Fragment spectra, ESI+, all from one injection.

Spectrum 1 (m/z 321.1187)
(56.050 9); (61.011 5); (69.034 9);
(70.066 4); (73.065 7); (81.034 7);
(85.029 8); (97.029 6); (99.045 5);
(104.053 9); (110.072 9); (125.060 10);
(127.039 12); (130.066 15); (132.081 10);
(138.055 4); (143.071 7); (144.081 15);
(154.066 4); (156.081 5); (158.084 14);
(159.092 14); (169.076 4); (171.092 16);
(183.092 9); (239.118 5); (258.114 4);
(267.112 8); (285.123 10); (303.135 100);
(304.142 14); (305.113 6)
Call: Ion formula probably C13H21O9+. The call may need more than this one scan. Much of the strong signal is not assigned to this ion. RT 4.7 min.

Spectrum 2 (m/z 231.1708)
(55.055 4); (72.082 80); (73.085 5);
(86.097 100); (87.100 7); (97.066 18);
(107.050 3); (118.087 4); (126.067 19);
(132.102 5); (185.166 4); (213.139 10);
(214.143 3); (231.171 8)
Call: Tentatively ValylIsoleucine, CCC(C)C(NC(=O)C(N)C(C)C)C(=O)O or a related isomer (C11H22N2O3, [M+H]+). Class: Carboxylic acids and derivatives. Estimated probability 0.53. RT 4.7 min.
Peak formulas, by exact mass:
  m/z 72.082 C4H10N+
  m/z 86.097 C5H12N+
  m/z 97.066 C6H9O+
  m/z 118.087 C5H12NO2+
  m/z 132.102 C6H14NO2+ (loss of C5H9NO)
  m/z 231.171 C11H23N2O3+ (precursor)

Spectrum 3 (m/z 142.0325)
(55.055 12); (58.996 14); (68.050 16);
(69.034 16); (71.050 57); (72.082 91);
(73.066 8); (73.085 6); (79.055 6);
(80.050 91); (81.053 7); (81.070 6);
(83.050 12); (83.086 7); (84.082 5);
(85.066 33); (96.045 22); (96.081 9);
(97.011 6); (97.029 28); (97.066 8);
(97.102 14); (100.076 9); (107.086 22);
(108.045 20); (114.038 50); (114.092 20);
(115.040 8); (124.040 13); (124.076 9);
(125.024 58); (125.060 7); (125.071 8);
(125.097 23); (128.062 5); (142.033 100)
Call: Ion formula C6H8NOS+; adduct and structure open. RT 4.7 min.

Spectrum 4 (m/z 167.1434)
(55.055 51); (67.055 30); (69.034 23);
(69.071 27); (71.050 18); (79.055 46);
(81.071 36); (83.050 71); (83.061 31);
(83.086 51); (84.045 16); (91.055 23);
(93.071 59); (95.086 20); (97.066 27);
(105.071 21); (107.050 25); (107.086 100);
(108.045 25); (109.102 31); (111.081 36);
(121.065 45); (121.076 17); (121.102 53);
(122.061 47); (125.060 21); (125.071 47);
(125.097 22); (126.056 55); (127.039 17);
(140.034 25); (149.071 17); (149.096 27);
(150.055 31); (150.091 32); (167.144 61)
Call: Likely formula C11H18O ([M+H]+, ion C11H19O+). Estimated probability 0.74. RT 4.7 min.
Peak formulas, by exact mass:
  m/z 55.055 C4H7+
  m/z 67.055 C5H7+
  m/z 69.034 C4H5O+ (loss of C7H14)
  m/z 69.071 C5H9+ (loss of C6H10O)
  m/z 71.050 C4H7O+ (loss of C7H12)
  m/z 79.055 C6H7+ (loss of C5H12O)
  m/z 81.071 C6H9+ (loss of C5H10O)
  m/z 83.050 C5H7O+ (loss of C6H12)
  m/z 83.086 C6H11+ (loss of C5H8O)
  m/z 91.055 C7H7+ (loss of C4H12O)
  m/z 93.071 C7H9+ (loss of C4H10O)
  m/z 95.086 C7H11+ (loss of C4H8O)
  m/z 97.066 C6H9O+ (loss of C5H10)
  m/z 105.071 C8H9+ (loss of C3H10O)
  m/z 107.086 C8H11+ (loss of C3H8O)
  m/z 109.102 C8H13+ (loss of C3H6O)
  m/z 111.081 C7H11O+ (loss of C4H8)
  m/z 121.102 C9H13+ (loss of C2H6O)
  m/z 125.097 C8H13O+ (loss of C3H6)
  m/z 167.144 C11H19O+ (precursor)

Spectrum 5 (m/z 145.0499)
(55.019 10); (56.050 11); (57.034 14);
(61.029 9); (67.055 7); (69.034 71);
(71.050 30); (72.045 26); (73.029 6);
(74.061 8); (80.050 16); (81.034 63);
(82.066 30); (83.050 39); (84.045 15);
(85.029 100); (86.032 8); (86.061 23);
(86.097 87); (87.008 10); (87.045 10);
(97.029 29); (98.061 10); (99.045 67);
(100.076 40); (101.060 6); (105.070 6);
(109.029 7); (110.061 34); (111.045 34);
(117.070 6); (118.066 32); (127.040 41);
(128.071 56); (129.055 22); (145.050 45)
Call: Mass differences fit H2O to 127.040, CH2O2 to 99.045, C2H4O2 to 85.029, CH2O2 + H2O to 81.034. Low-mass fragments fit 129.055 C6H9O3+, 127.040 C6H7O3+, 111.045 C6H7O2+, 110.061 C6H8NO+, 101.060 C5H9O2+, 99.045 C5H7O2+, 97.029 C5H5O2+, 87.045 C4H7O2+, 87.008 C3H3O3+, 85.029 C4H5O2+, 84.045 C4H6NO+, 83.050 C5H7O+, 82.066 C5H8N+, 81.034 C5H5O+, 80.050 C5H6N+, 73.029 C3H5O2+, 72.045 C3H6NO+, 71.050 C4H7O+, 69.034 C4H5O+, 67.055 C5H7+, 61.029 C2H5O2+. Possible markers: 84.045 (glutamate or glutamine fragment). RT 4.7 min.

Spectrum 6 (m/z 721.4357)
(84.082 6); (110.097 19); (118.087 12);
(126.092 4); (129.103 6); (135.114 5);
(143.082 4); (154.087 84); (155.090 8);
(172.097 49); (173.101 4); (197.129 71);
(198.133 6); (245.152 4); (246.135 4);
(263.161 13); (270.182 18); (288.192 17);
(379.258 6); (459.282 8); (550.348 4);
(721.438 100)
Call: Formula candidates: C32H61N6O12+ (90% of fragment height). Low-mass fragments fit 172.097 C8H14NO3+, 154.087 C8H12NO2+, 135.114 C5H15N2O2+, 129.103 C6H13N2O+, 118.087 C5H12NO2+, 110.097 C7H12N+, 84.082 C5H10N+. RT 4.7 min.

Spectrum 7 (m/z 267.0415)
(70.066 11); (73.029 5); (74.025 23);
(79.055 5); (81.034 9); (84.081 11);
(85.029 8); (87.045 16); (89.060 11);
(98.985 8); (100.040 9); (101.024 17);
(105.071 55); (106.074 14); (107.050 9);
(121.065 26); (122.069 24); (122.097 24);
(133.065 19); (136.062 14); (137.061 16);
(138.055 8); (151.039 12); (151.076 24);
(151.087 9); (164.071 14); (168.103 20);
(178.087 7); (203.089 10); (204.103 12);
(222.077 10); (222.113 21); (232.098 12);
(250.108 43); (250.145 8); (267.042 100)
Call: Likely formula C9H12N2O4S ([M+Na]+, ion C9H12N2NaO4S+). This ion alone may not settle the call. Estimated probability 0.90. RT 4.7 min.
Peak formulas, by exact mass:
  m/z 70.066 C4H8N+
  m/z 73.029 C3H5O2+
  m/z 74.025 C2H4NO2+
  m/z 79.055 C6H7+
  m/z 81.034 C5H5O+
  m/z 84.081 C5H10N+
  m/z 85.029 C4H5O2+
  m/z 87.045 C4H7O2+
  m/z 89.060 C4H9O2+
  m/z 100.040 C4H6NO2+
  m/z 101.024 C4H5O3+
  m/z 105.071 C8H9+
  m/z 107.050 C7H7O+
  m/z 121.065 C8H9O+
  m/z 122.097 C8H12N+
  m/z 133.065 C9H9O+
  m/z 137.061 C8H9O2+
  m/z 138.055 C7H8NO2+
  m/z 151.039 C8H7O3+
  m/z 151.087 C8H11N2O+
  m/z 164.071 C9H10NO2+
  m/z 267.042 C9H12N2NaO4S+ (precursor)

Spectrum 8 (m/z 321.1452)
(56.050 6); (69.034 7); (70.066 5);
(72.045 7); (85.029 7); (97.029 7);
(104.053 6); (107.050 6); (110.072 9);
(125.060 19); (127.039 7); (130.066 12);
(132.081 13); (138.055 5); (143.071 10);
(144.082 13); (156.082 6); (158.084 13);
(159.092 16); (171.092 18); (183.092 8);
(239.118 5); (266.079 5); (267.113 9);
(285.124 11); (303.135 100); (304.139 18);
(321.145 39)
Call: Likely formula C16H20N2O5 ([M+H]+, ion C16H21N2O5+). This scan alone may not settle the call. Estimated probability 0.75. RT 4.7 min.
Peak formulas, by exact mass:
  m/z 56.050 C3H6N+
  m/z 69.034 C4H5O+
  m/z 70.066 C4H8N+
  m/z 72.045 C3H6NO+
  m/z 85.029 C4H5O2+
  m/z 97.029 C5H5O2+
  m/z 107.050 C7H7O+
  m/z 125.060 C7H9O2+
  m/z 127.039 C6H7O3+
  m/z 130.066 C9H8N+
  m/z 132.081 C9H10N+
  m/z 138.055 C7H8NO2+
  m/z 143.071 C7H11O3+
  m/z 144.082 C10H10N+
  m/z 156.082 C11H10N+
  m/z 158.084 C10H10N2+•
  m/z 159.092 C10H11N2+
  m/z 171.092 C11H11N2+
  m/z 183.092 C12H11N2+
  m/z 285.124 C16H17N2O3+ (loss of 2 H2O)
  m/z 303.135 C16H19N2O4+ (loss of H2O)
  m/z 321.145 C16H21N2O5+ (precursor)

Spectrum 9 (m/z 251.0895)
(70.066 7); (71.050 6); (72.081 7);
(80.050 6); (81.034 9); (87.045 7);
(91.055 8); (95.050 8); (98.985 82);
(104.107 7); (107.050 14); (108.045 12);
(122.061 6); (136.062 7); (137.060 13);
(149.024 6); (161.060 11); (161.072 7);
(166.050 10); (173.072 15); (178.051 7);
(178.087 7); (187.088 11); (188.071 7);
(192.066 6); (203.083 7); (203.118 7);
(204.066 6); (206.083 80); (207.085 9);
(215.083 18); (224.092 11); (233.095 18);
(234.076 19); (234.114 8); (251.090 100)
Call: Ion formula probably C11H16NaO5+. This ion alone may not settle the call. RT 4.7 min.

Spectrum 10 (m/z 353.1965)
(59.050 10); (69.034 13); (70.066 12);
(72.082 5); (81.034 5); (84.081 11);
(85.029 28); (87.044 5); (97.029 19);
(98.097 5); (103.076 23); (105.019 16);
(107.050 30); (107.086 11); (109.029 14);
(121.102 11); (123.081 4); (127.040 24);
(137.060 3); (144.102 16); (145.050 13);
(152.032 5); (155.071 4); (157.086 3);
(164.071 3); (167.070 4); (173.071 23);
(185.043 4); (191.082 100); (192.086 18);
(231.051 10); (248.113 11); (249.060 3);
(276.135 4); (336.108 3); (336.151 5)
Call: Low-mass fragments fit 144.102 C7H14NO2+, 127.040 C6H7O3+, 121.102 C9H13+, 109.029 C6H5O2+, 107.086 C8H11+, 107.050 C7H7O+, 105.019 C3H5O4+, 103.076 C5H11O2+, 97.029 C5H5O2+, 85.029 C4H5O2+, 84.081 C5H10N+, 70.066 C4H8N+, 69.034 C4H5O+, 59.050 C3H7O+. RT 4.7 min.

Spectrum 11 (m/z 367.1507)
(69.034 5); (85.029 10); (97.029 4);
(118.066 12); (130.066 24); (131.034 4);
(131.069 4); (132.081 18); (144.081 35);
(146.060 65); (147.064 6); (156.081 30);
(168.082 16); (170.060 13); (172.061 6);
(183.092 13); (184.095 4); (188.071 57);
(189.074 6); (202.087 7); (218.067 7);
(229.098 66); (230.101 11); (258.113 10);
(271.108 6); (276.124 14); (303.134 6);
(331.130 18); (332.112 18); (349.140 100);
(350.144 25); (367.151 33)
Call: [M+H]+ of C17H22N2O7; best candidate, uncertain: 1-beta-D-Glucopyranosyl-L-tryptophan, NC(Cc1cn(C2OC(CO)C(O)C(O)C2O)c2ccccc12)C(=O)O. Estimated probability 0.57. RT 4.7 min.
Peak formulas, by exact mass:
  m/z 69.034 C4H5O+
  m/z 85.029 C4H5O2+
  m/z 97.029 C5H5O2+
  m/z 118.066 C8H8N+
  m/z 130.066 C9H8N+
  m/z 131.034 C5H7O4+
  m/z 132.081 C9H10N+
  m/z 144.081 C10H10N+
  m/z 146.060 C9H8NO+
  m/z 156.081 C11H10N+
  m/z 168.082 C12H10N+
  m/z 170.060 C11H8NO+
  m/z 172.061 C7H10NO4+
  m/z 183.092 C12H11N2+
  m/z 188.071 C11H10NO2+
  m/z 202.087 C12H12NO2+
  m/z 218.067 C8H12NO6+
  m/z 229.098 C13H13N2O2+
  m/z 271.108 C15H15N2O3+ (loss of C2H8O4)
  m/z 276.124 C15H18NO4+ (loss of C2H5NO3)
  m/z 331.130 C17H19N2O5+ (loss of 2 H2O)
  m/z 349.140 C17H21N2O6+ (loss of H2O)
  m/z 367.151 C17H23N2O7+ (precursor)
Structure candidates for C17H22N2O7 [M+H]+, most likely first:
  0.57 1-beta-D-Glucopyranosyl-L-tryptophan, NC(Cc1cn(C2OC(CO)C(O)C(O)C2O)c2ccccc12)C(=O)O
  0.09 Tryptophan 2-C-mannoside, NC(Cc1c(C2OC(CO)C(O)C(O)C2O)[nH]c2ccccc12)C(=O)O
  0.34 something else

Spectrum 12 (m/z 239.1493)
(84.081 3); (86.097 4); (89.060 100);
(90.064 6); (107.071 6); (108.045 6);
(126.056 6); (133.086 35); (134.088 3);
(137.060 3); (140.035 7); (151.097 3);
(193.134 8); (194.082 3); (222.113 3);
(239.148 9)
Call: [M+H]+ of C10H22O6; best candidate, uncertain: pentaethylene glycol, OCCOCCOCCOCCOCCO. Estimated probability 0.52. RT 4.7 min.
Peak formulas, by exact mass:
  m/z 89.060 C4H9O2+
  m/z 107.071 C4H11O3+
  m/z 133.086 C6H13O3+
  m/z 239.148 C10H23O6+ (precursor)
Structure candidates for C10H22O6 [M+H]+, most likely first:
  0.52 pentaethylene glycol, OCCOCCOCCOCCOCCO
  0.48 something else

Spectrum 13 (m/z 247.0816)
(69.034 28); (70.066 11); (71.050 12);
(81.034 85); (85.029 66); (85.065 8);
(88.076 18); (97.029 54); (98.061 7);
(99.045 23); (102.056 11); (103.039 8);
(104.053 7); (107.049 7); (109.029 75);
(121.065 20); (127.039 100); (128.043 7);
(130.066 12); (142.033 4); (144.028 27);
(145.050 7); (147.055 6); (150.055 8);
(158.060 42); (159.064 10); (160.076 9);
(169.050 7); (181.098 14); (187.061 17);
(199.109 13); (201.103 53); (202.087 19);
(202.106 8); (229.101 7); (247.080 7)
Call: Mass differences fit C2H4O2 to 187.061, C6H10O5 to 85.029, C6H8O6 to 71.050. Low-mass fragments fit 150.055 C8H8NO2+, 127.039 C6H7O3+, 109.029 C6H5O2+, 107.049 C7H7O+, 103.039 C4H7O3+, 102.056 C4H8NO2+, 99.045 C5H7O2+, 98.061 C5H8NO+, 97.029 C5H5O2+, 88.076 C4H10NO+, 85.065 C5H9O+, 85.029 C4H5O2+, 81.034 C5H5O+, 71.050 C4H7O+, 70.066 C4H8N+, 69.034 C4H5O+. RT 4.7 min.

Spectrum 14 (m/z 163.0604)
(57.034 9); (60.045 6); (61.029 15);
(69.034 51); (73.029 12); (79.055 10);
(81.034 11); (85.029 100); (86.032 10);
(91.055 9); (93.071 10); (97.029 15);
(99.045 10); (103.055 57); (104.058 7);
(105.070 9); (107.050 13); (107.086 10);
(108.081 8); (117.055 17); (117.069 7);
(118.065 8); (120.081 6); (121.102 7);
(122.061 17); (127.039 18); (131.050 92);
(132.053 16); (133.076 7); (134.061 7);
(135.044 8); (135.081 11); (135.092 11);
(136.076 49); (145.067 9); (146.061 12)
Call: Ion formula C6H11O5+; adduct and structure open. RT 4.7 min.

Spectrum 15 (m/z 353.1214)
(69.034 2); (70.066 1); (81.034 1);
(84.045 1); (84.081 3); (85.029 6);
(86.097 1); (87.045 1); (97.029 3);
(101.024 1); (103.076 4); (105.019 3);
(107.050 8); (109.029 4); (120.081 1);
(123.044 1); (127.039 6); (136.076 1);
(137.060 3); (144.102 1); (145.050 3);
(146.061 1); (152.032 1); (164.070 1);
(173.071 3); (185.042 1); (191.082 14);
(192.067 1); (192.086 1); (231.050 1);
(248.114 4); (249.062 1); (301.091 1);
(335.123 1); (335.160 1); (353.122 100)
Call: Low-mass fragments fit 144.102 C7H14NO2+, 136.076 C8H10NO+, 127.039 C6H7O3+, 123.044 C7H7O2+, 109.029 C6H5O2+, 107.050 C7H7O+, 105.019 C3H5O4+, 103.076 C5H11O2+, 101.024 C4H5O3+, 97.029 C5H5O2+, 87.045 C4H7O2+, 86.097 C5H12N+, 85.029 C4H5O2+, 84.081 C5H10N+, 84.045 C4H6NO+, 81.034 C5H5O+, 70.066 C4H8N+, 69.034 C4H5O+. Possible markers: 84.081 (lysine or pipecolate immonium). RT 4.7 min.

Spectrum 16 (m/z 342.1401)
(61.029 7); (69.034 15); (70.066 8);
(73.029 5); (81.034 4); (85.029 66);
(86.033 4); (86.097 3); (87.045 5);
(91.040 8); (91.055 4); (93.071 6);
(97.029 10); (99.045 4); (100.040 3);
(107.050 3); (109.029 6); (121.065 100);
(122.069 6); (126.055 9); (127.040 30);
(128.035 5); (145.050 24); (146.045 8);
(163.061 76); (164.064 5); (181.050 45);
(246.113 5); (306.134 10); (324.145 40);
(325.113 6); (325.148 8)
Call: Ion formula probably C12H24NO10+. Estimated probability 0.79. RT 4.8 min.
Peak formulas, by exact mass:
  m/z 61.029 C2H5O2+
  m/z 69.034 C4H5O+
  m/z 73.029 C3H5O2+
  m/z 85.029 C4H5O2+
  m/z 87.045 C4H7O2+
  m/z 91.040 C3H7O3+
  m/z 93.071 C7H9+
  m/z 97.029 C5H5O2+
  m/z 109.029 C6H5O2+
  m/z 121.065 C8H9O+
  m/z 127.040 C6H7O3+
  m/z 145.050 C6H9O4+
  m/z 163.061 C6H11O5+
  m/z 181.050 C9H9O4+

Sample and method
Organism or sample type: Cyrtopodium glutiniferum
Instrument: Q Exactive Plus
Preparation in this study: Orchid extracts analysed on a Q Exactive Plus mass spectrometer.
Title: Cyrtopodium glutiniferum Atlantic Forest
